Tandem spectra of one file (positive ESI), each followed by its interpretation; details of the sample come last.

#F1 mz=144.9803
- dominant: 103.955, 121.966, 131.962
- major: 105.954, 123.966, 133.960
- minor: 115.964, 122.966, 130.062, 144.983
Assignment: Likely inorganic or metal-containing ion. Estimated probability 0.80. Eluted at 641 s.

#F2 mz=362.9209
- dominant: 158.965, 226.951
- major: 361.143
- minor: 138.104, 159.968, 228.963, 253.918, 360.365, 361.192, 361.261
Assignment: Likely inorganic or metal-containing ion. A better scan would help confirm this. Estimated probability 0.73. Eluted at 663 s.

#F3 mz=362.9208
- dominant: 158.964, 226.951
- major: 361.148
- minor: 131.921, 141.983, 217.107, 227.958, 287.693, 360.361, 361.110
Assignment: Likely inorganic or metal-containing ion. Estimated probability 0.80. Eluted at 727 s.

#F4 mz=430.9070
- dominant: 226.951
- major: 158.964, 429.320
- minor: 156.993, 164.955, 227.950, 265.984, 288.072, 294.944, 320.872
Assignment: Likely inorganic or metal-containing ion. Estimated probability 0.80. Eluted at 702 s.

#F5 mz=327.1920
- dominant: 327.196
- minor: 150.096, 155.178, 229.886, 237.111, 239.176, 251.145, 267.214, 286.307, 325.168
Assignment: Tentative composition C19H28NaO3+. This ion alone may not settle the call. Eluted at 428 s.

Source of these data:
Species: Cyanobacteria
MS platform: maXis
Preparation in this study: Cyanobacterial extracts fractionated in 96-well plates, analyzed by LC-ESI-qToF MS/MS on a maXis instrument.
Run details: method: LC-ESI-qToF MS/MS, maXis
Title: Cyanobacteria
Accession: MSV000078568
